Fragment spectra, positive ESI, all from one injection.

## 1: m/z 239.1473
{"mzs": [89.0592, 133.0851, 107.0487, 239.1480, 108.0519, 198.0276, 203.9104, 132.1011, 177.1108], "intensities": [999, 460, 132, 85, 65, 45, 43, 43, 41], "ion": ["C4H9O2+", "C6H13O3+", "C7H7O+", "precursor", "", "", "", "", "C8H17O4+"]}
Annotation?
Tentatively pentaethylene glycol, OCCOCCOCCOCCOCCO (C10H22O6, [M+H]+). Confidence 0.63. tR 0.8 min.
Ranked candidates for C10H22O6 [M+H]+: pentaethylene glycol, OCCOCCOCCOCCOCCO: 0.63; not listed: 0.37

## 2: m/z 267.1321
{"mzs": [121.0641, 130.0492, 138.0905, 250.1062, 267.1326, 84.0440, 107.0485, 221.1272], "intensities": [999, 225, 216, 210, 195, 138, 82, 73], "ion": ["C8H9O+ from *CCc1ccc(O)cc1", "C5H8NO3+ from *C(=O)CCC(N)C(=O)O", "C8H12NO+ from *NCCc1ccc(O)cc1", "C13H16NO4+", "precursor", "C4H6NO+", "C7H7O+ hydroxybenzyl", "C12H17N2O2+"]}
What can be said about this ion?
[M+H]+ of C13H18N2O4, probably gamma-glutamyltyramine, NC(CCC(=O)NCCc1ccc(O)cc1)C(=O)O. Likely class: Carboxylic acids and derivatives. Confidence 0.71. tR 0.7 min.
Ranked candidates for C13H18N2O4 [M+H]+: gamma-glutamyltyramine, NC(CCC(=O)NCCc1ccc(O)cc1)C(=O)O: 0.71; NC(=O)CCC(NCCc1ccc(O)cc1)C(=O)O: 0.03; not listed: 0.26

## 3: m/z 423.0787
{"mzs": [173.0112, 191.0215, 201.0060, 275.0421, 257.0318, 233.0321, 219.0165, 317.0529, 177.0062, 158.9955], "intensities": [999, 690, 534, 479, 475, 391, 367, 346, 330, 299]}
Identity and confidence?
Reads as metal adduct ion. Confidence 0.66. tR 0.7 min.

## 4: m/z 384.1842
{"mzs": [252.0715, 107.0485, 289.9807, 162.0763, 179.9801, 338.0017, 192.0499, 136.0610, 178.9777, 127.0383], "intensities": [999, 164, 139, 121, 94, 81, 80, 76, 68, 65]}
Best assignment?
Ion formula probably C15H30NO10+. Another ion of the same compound would help confirm this. tR 0.7 min.

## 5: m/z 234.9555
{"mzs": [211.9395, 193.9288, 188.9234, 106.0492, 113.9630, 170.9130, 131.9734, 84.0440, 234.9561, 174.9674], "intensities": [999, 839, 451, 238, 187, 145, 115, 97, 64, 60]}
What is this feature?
Reads as inorganic or metal-containing ion. This scan alone may not settle the call. Confidence 0.78. tR 0.7 min.

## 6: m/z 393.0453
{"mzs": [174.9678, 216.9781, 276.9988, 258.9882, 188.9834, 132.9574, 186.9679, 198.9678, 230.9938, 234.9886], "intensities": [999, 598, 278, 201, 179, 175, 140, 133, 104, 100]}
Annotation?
Reads as iron adduct ion (FeC13H21O10+). Confidence 0.82. tR 0.8 min.

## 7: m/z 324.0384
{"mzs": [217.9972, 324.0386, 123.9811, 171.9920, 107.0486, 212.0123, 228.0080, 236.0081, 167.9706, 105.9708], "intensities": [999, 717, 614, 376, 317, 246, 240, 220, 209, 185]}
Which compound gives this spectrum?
Reads as iron adduct ion (FeC12H16N2O5+). Confidence 0.53. tR 0.8 min.

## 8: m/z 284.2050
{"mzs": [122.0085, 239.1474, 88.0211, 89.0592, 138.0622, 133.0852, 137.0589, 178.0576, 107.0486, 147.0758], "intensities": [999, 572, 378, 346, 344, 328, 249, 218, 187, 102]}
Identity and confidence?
The ion is C12H30NO6+. This scan alone may not settle the call. tR 0.7 min.

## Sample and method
Source: Cucumis melo
Instrument: Q Exactive
Study design: Melon seeds were treated with Bacillus subtilis or purified extracellular matrix components (TasA, fengycin) and the metabolome of the resulting radicles was profiled by untargeted LC-MS/MS. The design compares treated radicles with water-treated controls.
Treatment: TasA
Material: seed radicle
Data set: Bacterized roots 3 (missing samples)
Tags: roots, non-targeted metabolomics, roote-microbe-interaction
